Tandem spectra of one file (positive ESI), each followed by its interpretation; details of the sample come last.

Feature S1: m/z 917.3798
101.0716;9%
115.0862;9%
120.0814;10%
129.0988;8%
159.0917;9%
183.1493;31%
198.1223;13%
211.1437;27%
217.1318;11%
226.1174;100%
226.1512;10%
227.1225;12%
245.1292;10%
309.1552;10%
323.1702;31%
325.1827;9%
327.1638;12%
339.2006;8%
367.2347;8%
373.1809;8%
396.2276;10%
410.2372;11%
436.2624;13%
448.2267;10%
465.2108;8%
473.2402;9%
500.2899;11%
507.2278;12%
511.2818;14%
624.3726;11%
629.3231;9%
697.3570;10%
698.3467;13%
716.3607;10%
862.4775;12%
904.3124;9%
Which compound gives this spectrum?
Low-mass fragments fit 159.0917 C10H11N2+, 120.0814 C8H10N+, 115.0862 C5H11N2O+, 101.0716 C4H9N2O+. RT 299 s.

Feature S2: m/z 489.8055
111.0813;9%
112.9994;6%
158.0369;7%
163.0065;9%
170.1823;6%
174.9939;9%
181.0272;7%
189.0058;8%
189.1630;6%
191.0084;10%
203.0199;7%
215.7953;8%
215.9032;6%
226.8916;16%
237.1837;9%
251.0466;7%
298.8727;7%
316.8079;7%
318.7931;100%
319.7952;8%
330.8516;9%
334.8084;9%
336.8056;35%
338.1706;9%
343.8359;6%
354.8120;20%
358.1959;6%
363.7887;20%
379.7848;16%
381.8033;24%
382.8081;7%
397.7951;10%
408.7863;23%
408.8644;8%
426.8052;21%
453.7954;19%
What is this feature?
Reads as inorganic or metal-containing ion. RT 638 s.

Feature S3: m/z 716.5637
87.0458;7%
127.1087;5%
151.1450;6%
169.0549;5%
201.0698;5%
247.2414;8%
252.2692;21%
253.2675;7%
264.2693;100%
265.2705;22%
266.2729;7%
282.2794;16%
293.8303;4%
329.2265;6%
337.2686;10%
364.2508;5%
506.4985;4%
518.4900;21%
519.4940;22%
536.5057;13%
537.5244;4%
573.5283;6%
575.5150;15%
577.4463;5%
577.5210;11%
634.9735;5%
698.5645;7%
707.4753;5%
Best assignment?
Tentatively the lipid HexCer 34:1;O3 (C40H77NO9, [M+H]+). RT 584 s.
Peaks:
201.0698 = C16H9+
247.2414 = C18H31+
252.2692 = C17H34N+
264.2693 = C18H34N+
282.2794 = C18H36NO+
329.2265 = C25H29+
519.4940 = C38H63+
536.5057 = C34H66NO3+
537.5244 = C35H69O3+
577.5210 = C37H69O4+

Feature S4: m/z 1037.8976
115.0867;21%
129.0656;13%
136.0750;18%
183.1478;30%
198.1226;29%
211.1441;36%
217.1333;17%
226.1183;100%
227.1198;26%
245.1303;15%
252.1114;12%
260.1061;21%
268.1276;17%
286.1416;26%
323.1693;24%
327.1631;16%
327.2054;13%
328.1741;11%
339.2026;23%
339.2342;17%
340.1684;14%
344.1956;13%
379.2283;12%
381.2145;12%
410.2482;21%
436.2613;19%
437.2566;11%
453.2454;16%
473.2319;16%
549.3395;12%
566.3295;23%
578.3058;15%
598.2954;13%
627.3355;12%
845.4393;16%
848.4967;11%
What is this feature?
Low-mass fragments fit 129.0656 C5H9N2O2+, 115.0867 C5H11N2O+. RT 314 s.

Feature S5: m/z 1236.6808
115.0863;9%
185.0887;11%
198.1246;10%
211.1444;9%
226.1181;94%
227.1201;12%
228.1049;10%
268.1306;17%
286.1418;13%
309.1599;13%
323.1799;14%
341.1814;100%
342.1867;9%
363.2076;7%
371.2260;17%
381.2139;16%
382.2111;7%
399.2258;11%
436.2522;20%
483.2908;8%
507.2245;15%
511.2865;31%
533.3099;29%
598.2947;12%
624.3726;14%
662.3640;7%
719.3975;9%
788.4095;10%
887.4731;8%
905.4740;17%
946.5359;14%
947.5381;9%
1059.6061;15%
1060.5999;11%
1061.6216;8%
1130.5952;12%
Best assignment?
Low-mass fragments fit 115.0863 C5H11N2O+. RT 315 s.

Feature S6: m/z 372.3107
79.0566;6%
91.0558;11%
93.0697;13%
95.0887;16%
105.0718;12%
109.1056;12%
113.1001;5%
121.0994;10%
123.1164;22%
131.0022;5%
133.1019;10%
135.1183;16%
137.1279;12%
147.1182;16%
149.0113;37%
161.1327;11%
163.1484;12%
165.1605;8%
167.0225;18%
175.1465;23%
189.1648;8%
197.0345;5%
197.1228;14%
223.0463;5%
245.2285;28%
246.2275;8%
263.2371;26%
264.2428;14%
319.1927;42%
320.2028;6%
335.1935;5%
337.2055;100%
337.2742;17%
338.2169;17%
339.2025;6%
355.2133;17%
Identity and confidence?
Ion formula C21H42NO4+; adduct and structure open. Some main peaks are unassigned, so the spectrum may be mixed. RT 458 s.

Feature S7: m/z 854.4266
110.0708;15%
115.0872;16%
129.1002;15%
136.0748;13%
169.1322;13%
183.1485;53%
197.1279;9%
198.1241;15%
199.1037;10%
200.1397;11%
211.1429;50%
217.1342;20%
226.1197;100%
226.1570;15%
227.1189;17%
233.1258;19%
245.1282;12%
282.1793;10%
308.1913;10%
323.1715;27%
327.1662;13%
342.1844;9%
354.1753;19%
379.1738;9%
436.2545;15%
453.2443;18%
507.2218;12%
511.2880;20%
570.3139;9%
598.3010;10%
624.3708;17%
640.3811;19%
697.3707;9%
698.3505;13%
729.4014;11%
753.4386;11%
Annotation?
Low-mass fragments fit 115.0872 C5H11N2O+, 110.0708 C5H8N3+. Often a marker: 110.0708 (histidine immonium); isomers are possible. RT 305 s.

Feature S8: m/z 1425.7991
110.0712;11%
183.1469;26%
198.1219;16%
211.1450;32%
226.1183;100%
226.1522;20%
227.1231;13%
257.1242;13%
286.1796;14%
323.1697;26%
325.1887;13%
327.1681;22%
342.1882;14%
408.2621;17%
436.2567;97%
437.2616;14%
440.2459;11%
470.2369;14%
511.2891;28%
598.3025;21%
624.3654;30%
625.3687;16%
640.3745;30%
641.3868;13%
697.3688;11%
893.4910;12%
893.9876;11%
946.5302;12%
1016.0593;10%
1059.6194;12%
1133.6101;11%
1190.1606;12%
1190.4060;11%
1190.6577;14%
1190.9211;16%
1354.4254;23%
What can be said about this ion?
Low-mass fragments fit 110.0712 C5H8N3+. RT 304 s.

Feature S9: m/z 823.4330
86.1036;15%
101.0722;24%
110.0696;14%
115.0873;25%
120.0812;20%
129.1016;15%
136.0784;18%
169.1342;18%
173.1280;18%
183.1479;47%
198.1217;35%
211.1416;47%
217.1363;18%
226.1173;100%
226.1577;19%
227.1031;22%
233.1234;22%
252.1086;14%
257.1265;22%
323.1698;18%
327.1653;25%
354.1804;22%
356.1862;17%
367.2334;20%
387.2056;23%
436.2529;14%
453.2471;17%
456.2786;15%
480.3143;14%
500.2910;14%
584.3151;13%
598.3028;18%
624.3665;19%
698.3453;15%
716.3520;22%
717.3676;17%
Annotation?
Low-mass fragments fit 169.1342 C9H17N2O+, 120.0812 C8H10N+, 115.0873 C5H11N2O+. Often a marker: 120.0812 (phenylalanine immonium); isomers are possible. RT 303 s.

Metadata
Organism or sample type: Homo sapiens
Acquired on: maXis
Study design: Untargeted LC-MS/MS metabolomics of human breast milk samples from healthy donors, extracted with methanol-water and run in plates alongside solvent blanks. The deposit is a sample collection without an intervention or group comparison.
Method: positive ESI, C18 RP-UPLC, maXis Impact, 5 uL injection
Material: breast milk
Clinical group: healthy
Extract: methanol-water (4:1)
